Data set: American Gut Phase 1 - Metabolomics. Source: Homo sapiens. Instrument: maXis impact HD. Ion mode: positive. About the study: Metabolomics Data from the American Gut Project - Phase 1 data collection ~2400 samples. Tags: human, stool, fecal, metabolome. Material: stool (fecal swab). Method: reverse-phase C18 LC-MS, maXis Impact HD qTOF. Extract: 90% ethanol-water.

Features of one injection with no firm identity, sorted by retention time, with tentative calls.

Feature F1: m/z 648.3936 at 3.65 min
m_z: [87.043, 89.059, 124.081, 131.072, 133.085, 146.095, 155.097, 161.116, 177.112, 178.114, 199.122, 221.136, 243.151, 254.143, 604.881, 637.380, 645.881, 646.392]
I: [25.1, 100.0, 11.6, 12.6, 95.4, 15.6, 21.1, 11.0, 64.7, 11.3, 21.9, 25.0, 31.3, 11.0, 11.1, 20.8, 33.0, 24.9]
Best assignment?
Tentative composition C32H58NO12+.
Peaks:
  m/z 87.043 C4H7O2+
  m/z 89.059 C4H9O2+
  m/z 131.072 C9H9N+•
  m/z 133.085 C6H13O3+
  m/z 146.095 C10H12N+
  m/z 161.116 C8H17O3+
  m/z 177.112 C8H17O4+
  m/z 221.136 C10H21O5+

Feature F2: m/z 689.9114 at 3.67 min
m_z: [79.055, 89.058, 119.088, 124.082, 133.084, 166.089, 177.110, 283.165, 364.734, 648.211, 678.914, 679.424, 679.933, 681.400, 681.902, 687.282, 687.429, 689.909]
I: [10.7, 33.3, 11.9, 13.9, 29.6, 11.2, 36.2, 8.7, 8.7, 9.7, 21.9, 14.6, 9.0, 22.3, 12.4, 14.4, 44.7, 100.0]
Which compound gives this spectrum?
Low-mass fragments fit 89.058 C4H9O2+. No formula scored well. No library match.

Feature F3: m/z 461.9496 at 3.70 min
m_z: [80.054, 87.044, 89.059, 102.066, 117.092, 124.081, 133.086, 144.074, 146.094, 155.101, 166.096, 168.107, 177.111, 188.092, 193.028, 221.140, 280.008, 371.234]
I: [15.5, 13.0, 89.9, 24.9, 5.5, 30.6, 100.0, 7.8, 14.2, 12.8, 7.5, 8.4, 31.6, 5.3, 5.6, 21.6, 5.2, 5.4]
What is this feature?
Low-mass fragments fit 166.096 C8H12N3O+, 133.086 C6H13O3+, 89.059 C4H9O2+, 87.044 C4H7O2+. No formula scored well. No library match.

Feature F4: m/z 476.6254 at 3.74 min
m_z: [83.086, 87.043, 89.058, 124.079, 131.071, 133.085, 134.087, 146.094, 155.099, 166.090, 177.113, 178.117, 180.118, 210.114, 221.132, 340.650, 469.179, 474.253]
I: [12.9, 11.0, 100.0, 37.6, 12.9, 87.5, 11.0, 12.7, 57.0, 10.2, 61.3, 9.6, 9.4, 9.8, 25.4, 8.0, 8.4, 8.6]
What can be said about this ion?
Low-mass fragments fit 87.043 C4H7O2+, 83.086 C6H11+. No formula scored well. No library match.

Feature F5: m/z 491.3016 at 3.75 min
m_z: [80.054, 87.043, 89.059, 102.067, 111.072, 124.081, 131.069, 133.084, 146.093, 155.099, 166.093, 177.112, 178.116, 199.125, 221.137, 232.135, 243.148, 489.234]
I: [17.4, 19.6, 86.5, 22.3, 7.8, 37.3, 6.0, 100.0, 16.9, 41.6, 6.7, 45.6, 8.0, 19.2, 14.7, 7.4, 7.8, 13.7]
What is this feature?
Low-mass fragments fit 89.059 C4H9O2+, 87.043 C4H7O2+. No formula scored well. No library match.

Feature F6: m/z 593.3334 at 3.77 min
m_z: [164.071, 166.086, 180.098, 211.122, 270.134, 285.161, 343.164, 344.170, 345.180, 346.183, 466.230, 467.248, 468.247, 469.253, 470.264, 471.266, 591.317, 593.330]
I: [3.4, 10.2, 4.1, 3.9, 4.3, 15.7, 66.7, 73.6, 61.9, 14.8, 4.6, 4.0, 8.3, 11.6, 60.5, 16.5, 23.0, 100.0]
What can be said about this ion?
Likely formula C33H44N4O6 ([M+H]+, ion C33H45N4O6+). Likely class: Tetrapyrroles and derivatives.
Possible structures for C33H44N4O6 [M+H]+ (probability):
  CCC1=C(C)C(=O)NC1CC1=NC(=Cc2[nH]c(CC3NC(=O)C(CC)C3C)c(C)c2CCC(=O)O)C(CCC(=O)O)=C1C (in silico) 12%
  CCC=C(C)C(Cc1[nH]c(C=C2N=C(CC3NC(=O)C(C)=C3CC)C(C)=C2CCC(=O)O)c(CCC(=O)O)c1C)NC=O 4%
  none of these 84%
Peaks:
  m/z 166.086 C9H12NO2+
  m/z 211.122 C14H15N2+
  m/z 285.161 C22H21+
  m/z 343.164 C19H23N2O4+
  m/z 344.170 C19H24N2O4+•
  m/z 345.180 C19H25N2O4+
  m/z 466.230 C26H32N3O5+
  m/z 467.248 C27H35N2O5+
  m/z 468.247 C26H34N3O5+
  m/z 469.253 C28H37O6+
  m/z 593.330 C33H45N4O6+ precursor

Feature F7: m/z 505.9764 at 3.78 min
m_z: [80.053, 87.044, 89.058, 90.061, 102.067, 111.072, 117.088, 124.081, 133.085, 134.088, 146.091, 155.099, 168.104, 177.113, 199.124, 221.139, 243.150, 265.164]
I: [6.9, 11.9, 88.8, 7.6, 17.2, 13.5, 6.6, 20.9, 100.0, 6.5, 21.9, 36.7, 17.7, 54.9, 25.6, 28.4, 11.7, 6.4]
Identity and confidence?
Low-mass fragments fit 89.058 C4H9O2+, 87.044 C4H7O2+. No formula scored well. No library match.

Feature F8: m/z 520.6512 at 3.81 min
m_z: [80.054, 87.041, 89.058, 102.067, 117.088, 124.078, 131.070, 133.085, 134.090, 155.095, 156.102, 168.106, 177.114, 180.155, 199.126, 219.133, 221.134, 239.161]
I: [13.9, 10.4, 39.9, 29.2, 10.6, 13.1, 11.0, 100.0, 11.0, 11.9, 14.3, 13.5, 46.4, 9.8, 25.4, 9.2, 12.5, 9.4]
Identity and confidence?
Low-mass fragments fit 131.070 C6H11O3+, 89.058 C4H9O2+. No formula scored well. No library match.

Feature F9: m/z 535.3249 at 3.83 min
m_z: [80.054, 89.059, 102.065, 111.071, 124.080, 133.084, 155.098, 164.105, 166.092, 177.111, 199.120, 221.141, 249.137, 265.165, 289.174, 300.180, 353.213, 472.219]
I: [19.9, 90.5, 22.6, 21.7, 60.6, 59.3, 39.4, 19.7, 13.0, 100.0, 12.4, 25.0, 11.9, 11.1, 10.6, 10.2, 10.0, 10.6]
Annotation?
Low-mass fragments fit 102.065 C3H8N3O+, 89.059 C4H9O2+. No formula scored well. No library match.

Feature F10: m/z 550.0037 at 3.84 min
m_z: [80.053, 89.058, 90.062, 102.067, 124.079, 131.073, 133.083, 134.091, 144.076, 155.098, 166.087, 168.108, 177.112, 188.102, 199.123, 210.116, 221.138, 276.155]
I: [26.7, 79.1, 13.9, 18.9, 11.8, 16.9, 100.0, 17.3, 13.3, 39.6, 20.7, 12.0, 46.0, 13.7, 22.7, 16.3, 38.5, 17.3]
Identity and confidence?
No formula scored well. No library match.

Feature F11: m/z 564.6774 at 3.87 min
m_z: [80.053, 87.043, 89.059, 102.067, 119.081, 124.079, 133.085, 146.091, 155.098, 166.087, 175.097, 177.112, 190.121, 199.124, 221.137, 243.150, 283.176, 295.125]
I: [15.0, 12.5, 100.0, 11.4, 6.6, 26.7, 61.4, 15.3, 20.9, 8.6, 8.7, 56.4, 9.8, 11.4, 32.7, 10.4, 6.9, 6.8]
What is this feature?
Low-mass fragments fit 146.091 C5H12N3O2+, 119.081 C4H11N2O2+, 89.059 C4H9O2+, 87.043 C4H7O2+. No formula scored well. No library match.

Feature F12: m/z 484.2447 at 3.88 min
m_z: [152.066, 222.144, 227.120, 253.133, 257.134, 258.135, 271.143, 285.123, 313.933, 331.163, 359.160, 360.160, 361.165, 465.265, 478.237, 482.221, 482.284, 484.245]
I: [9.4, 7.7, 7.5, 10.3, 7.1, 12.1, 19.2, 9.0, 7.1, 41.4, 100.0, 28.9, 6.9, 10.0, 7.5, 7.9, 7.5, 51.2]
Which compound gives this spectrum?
Tentative composition C26H34N3O6+. This scan alone may not settle the call.
Peaks:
  m/z 152.066 C3H10N3O4+
  m/z 222.144 C8H20N3O4+
  m/z 253.133 C16H17N2O+
  m/z 258.135 C15H18N2O2+•
  m/z 271.143 C16H19N2O2+
  m/z 285.123 C16H17N2O3+
  m/z 331.163 C18H23N2O4+
  m/z 359.160 C19H23N2O5+
  m/z 484.245 C26H34N3O6+ precursor

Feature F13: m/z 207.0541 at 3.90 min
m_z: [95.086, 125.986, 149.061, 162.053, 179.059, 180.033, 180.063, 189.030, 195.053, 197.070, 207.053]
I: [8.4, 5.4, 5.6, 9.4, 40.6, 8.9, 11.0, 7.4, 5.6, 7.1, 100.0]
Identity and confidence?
Ion formula C13H7N2O+; adduct and structure open.

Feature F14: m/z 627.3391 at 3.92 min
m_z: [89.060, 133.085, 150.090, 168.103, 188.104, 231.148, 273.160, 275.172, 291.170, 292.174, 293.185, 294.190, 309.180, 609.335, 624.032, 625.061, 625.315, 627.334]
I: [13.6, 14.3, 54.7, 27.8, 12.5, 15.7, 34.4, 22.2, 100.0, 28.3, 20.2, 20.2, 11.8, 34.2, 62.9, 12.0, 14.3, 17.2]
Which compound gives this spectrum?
Likely formula C33H46N4O8 ([M+H]+, ion C33H47N4O8+). Likely class: Tetrapyrroles and derivatives. This scan alone may not settle the call.
Peaks:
  m/z 150.090 C9H12NO+
  m/z 231.148 C14H19N2O+
  m/z 275.172 C16H23N2O2+
  m/z 291.170 C16H23N2O3+
  m/z 293.185 C16H25N2O3+
  m/z 294.190 C13H28NO6+
  m/z 309.180 C16H25N2O4+
  m/z 627.334 C33H47N4O8+ precursor

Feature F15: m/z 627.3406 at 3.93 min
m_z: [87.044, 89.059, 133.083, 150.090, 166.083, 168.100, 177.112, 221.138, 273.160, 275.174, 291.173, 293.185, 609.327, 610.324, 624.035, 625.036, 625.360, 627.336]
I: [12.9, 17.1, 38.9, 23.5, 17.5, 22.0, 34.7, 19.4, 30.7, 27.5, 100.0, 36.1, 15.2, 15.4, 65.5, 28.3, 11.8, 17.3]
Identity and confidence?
Likely formula C33H46N4O8 ([M+H]+, ion C33H47N4O8+). Likely class: Tetrapyrroles and derivatives. This scan alone may not settle the call.
Peaks:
  m/z 87.044 C4H7O2+
  m/z 150.090 C9H12NO+
  m/z 168.100 C7H12N4O+•
  m/z 273.160 C16H21N2O2+
  m/z 275.174 C16H23N2O2+
  m/z 291.173 C21H23O+
  m/z 293.185 C16H25N2O3+
  m/z 609.327 C33H45N4O7+ (H2O lost)
  m/z 627.336 C33H47N4O8+ precursor

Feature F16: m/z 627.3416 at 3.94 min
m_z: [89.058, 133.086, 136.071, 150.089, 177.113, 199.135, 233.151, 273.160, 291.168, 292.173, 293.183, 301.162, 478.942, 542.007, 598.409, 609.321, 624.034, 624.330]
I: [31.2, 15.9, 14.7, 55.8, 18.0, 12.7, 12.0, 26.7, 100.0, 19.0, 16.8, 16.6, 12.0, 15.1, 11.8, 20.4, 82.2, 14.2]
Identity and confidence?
Likely formula C33H46N4O8 ([M+H]+, ion C33H47N4O8+). Likely class: Tetrapyrroles and derivatives. This scan alone may not settle the call.
Peaks:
  m/z 136.071 C3H10N3O3+
  m/z 150.089 C7H10N4+•
  m/z 199.135 C14H17N+•
  m/z 291.168 C16H23N2O3+
  m/z 293.183 C16H25N2O3+
  m/z 609.321 C33H45N4O7+ (H2O lost)

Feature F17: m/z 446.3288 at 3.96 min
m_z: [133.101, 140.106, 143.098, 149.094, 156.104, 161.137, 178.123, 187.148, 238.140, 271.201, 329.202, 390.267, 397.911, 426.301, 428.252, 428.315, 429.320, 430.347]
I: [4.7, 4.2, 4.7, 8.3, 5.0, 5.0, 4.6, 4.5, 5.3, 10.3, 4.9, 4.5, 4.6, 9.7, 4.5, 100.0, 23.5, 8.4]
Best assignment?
Ion formula C27H44NO4+; adduct and structure open. This scan alone may not settle the call.
Peaks:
  m/z 133.101 C10H13+
  m/z 140.106 C8H14NO+
  m/z 428.315 C27H42NO3+ (H2O lost)

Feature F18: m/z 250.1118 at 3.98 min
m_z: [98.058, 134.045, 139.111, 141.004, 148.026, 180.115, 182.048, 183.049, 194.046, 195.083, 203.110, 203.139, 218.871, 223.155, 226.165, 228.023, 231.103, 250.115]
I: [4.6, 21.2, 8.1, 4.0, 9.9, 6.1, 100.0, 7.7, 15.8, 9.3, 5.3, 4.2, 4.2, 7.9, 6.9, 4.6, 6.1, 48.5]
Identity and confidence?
Neutral losses: C5H8 to 182.048. Low-mass fragments fit 139.111 C9H15O+. No formula scored well. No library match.

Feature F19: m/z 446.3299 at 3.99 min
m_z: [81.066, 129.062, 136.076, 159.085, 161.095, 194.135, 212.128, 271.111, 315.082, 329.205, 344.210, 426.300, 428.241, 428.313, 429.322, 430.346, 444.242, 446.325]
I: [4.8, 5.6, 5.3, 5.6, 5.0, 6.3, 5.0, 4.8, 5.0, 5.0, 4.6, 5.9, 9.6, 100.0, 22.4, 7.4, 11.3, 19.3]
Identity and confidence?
Tentative composition C24H48NO4S+.

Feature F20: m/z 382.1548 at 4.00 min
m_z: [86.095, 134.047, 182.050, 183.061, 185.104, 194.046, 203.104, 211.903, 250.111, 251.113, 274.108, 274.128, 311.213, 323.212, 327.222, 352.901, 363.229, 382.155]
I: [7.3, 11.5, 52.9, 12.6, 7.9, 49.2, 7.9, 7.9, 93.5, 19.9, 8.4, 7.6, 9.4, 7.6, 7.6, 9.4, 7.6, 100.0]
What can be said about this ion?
Likely formula C16H23N5O4S ([M+H]+, ion C16H24N5O4S+). Likely class: Purine nucleosides.
Possible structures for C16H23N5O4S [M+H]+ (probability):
  CSc1nc(NCC=C(C)C)c2ncn(C3OC(CO)C(O)C3O)c2n1 38%
  C=C(C)CCNc1nc(SC)nc2c1ncn2C1OC(CO)C(O)C1O 11%
  none of these 51%
Peaks:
  m/z 134.047 C7H6N2O+•
  m/z 250.111 C11H16N5S+
  m/z 274.128 C13H16N5O2+
  m/z 382.155 C16H24N5O4S+ precursor

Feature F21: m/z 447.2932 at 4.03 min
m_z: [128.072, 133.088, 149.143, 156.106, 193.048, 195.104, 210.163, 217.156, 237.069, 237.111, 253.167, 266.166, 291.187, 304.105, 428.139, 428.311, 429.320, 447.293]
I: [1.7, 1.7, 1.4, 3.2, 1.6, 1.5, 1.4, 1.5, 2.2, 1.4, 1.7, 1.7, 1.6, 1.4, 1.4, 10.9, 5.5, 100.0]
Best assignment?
Tentative composition C21H44NaO8+. Another ion of the same compound would help confirm this.

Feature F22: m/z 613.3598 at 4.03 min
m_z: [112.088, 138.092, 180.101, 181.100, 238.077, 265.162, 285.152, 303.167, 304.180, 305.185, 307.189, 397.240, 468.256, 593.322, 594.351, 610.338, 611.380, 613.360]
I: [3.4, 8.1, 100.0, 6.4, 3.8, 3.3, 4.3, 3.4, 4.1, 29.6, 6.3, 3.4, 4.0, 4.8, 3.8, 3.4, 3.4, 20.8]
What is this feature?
Tentative composition C33H49N4O7+.
Peaks:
  m/z 180.101 C10H14NO2+
  m/z 181.100 C14H13+
  m/z 304.180 C20H22N3+
  m/z 305.185 C17H25N2O3+
  m/z 613.360 C33H49N4O7+ precursor

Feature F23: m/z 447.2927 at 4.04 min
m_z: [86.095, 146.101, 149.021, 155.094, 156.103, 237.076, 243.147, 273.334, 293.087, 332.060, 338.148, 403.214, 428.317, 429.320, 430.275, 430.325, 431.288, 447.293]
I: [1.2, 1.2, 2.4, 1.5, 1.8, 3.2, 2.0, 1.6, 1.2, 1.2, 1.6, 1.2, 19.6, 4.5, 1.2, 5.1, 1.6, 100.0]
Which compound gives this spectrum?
Tentative composition C21H44NaO8+. Another ion of the same compound would help confirm this.

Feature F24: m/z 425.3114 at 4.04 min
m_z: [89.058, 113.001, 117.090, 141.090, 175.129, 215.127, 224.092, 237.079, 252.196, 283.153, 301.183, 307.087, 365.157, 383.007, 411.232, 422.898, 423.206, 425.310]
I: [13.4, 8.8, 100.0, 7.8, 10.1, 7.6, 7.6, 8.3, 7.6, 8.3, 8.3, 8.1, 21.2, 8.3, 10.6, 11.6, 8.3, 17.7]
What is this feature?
Tentatively PPG (7), CC(O)COC(C)COC(C)COC(C)COC(C)COC(C)COC(C)CO (C21H44O8, [M+H]+).
Possible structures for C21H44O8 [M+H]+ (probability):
  PPG (7), CC(O)COC(C)COC(C)COC(C)COC(C)COC(C)COC(C)CO 60%
  none of these 40%
Peaks:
  m/z 89.058 C4H9O2+
  m/z 117.090 C6H13O2+
  m/z 141.090 C8H13O2+
  m/z 215.127 C11H19O4+
  m/z 425.310 C21H45O8+ precursor

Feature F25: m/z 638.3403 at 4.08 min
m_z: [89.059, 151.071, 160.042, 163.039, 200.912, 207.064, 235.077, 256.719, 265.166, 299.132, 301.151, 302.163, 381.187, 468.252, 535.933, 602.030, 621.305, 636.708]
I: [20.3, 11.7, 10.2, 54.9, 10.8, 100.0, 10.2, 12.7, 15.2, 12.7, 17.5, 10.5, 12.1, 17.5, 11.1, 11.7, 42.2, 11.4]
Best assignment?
Low-mass fragments fit 89.059 C4H9O2+. No formula scored well. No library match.
